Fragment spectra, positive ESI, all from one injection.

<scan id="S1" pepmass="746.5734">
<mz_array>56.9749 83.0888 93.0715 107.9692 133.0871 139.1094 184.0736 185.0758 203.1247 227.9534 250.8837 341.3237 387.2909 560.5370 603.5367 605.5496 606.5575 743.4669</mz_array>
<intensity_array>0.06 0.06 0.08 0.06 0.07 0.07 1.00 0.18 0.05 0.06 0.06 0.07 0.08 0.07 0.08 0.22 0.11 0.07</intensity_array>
<annotation>"" "" "" "" "" "" "" "" "" "" "" "" "C25H39O3+" "C37H70NO2+" "C39H71O4+" "C39H73O4+" "C35H77NO4P+" ""</annotation>
</scan>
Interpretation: Ion formula probably C41H81NO8P+. RT 610 s.

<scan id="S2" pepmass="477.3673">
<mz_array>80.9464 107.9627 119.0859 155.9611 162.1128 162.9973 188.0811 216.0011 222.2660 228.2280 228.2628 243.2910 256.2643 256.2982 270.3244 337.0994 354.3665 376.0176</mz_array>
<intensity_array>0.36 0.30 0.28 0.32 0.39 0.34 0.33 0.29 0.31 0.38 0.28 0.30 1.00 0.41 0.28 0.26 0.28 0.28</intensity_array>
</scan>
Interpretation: By mass alone: 119.0859 C9H11+. Formula candidates: C28H49N2O4+ (score 0.08, explains 29%). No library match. RT 612 s.

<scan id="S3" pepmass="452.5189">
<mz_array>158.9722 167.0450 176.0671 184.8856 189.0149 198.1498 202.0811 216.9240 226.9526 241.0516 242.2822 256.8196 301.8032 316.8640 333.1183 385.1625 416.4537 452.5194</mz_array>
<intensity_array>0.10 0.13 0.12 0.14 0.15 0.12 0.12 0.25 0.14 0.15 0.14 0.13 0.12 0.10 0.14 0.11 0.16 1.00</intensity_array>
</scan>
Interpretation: Ion formula probably C31H66N+. Some main peaks are unassigned, so the spectrum may be mixed. RT 705 s.

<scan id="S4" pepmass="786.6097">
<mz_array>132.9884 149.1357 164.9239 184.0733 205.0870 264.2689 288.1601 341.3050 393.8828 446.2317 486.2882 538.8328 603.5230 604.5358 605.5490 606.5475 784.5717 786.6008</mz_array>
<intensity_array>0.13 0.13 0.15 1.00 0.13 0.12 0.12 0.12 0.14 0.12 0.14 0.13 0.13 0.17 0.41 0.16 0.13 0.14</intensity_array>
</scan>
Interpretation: Precursor loses C6H12O6 to 606.5475. No confident formula. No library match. RT 427 s.

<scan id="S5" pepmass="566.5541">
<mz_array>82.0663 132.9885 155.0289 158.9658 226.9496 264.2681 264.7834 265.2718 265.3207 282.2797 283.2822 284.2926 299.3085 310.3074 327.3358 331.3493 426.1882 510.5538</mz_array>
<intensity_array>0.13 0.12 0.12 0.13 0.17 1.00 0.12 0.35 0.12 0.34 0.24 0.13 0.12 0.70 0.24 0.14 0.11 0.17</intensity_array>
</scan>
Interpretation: No confident formula. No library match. RT 654 s.

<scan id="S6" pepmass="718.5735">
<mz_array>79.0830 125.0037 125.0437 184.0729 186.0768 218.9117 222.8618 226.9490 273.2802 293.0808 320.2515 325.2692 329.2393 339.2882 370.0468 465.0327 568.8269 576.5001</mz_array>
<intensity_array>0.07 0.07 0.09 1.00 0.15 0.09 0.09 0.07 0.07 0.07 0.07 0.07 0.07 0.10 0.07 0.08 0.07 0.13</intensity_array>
<annotation>"" "" "" "" "" "" "" "" "C17H37O2+" "" "" "" "" "C21H39O3+" "" "" "" ""</annotation>
</scan>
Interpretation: Probably PC O-32:1, C40H80NO7P, as [M+H]+. RT 563 s.

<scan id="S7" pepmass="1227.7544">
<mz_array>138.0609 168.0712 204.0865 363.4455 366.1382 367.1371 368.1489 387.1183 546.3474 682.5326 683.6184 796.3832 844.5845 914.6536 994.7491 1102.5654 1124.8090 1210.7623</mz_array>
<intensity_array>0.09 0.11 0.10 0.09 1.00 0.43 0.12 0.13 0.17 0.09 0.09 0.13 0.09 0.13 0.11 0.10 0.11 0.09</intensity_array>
<annotation>"" "" "C8H14NO5+" "" "C14H24NO10+" "" "C21H22NO5+" "" "" "" "" "C32H62NO21+" "" "C50H92NO13+" "C57H104NO12+" "" "" ""</annotation>
</scan>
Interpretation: C60H111N2O23+; most likely C60H110N2O23 as [M+H]+. No structure assigned. RT 448 s.
Chance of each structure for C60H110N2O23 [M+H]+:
- GA1 d18:0/32:6, CCCCCCCCCC=CCCCCC(=O)NC(COC1OC(CO)C(OC2OC(CO)C(OC3OC(CO)C(O)C(OC4OC(CO)C(O)C(O)C4O)C3NC(C)=O)C(O)C2O)C(O)C1O)C(O)CCCCCCCCCCCCCCC, p=7%
- GA1 d20:0/14:1, CCCCC=CCCCCCCCC(=O)NC(COC1OC(CO)C(OC2OC(CO)C(OC3OC(CO)C(O)C(OC4OC(CO)C(O)C(O)C4O)C3NC(C)=O)C(O)C2O)C(O)C1O)C(O)CCCCCCCCCCCCCCCCC, p=6%
- Gb4Cer d18:1/16:0, CCCCCCCCCCCCCC=CC(O)C(COC1OC(CO)C(OC2OC(CO)C(OC3OC(CO)C(O)C(OC4OC(CO)C(O)C(O)C4NC(C)=O)C3O)C(O)C2O)C(O)C1O)NC(=O)CCCCCCCCCCCCCCC, p=6%
- GA1 d18:1/16:0, CCCCCCCCCCCCCC=CC(O)C(COC1OC(CO)C(OC2OC(CO)C(OC3OC(CO)C(O)C(OC4OC(CO)C(O)C(O)C4O)C3NC(C)=O)C(O)C2O)C(O)C1O)NC(=O)CCCCCCCCCCCCCCC, p=6%
- GA1 d18:0/28:5, CCCCCCC=CCCCCCCCC(=O)NC(COC1OC(CO)C(OC2OC(CO)C(OC3OC(CO)C(O)C(OC4OC(CO)C(O)C(O)C4O)C3NC(C)=O)C(O)C2O)C(O)C1O)C(O)CCCCCCCCCCCCCCC, p=5%
- something else, p=70%

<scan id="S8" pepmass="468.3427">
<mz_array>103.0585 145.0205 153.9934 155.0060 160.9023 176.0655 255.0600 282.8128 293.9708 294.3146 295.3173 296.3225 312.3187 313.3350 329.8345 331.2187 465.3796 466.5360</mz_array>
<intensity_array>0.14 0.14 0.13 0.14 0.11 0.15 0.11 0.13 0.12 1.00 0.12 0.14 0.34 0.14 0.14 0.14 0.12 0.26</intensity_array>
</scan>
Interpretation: Ion formula probably C23H51NO6P+. This scan alone may not settle the call. Some main peaks are unassigned, so the spectrum may be mixed. RT 451 s.

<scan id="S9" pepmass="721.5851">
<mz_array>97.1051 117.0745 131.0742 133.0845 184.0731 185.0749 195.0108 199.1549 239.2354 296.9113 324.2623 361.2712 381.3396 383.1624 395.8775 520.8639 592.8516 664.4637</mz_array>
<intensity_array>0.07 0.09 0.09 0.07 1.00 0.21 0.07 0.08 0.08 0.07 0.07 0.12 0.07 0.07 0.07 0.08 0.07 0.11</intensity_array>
<annotation>"" "" "" "" "" "" "" "" "C16H31O+" "" "" "" "" "" "" "" "" ""</annotation>
</scan>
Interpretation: A weak lead: SM 34:0;O3, C39H81N2O7P, [M+H]+. RT 559 s.

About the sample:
Source: Homo sapiens
MS platform: maXis
Material: sputum
Method: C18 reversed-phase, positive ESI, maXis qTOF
Dataset: Cross Sectional CF Sputum Samples
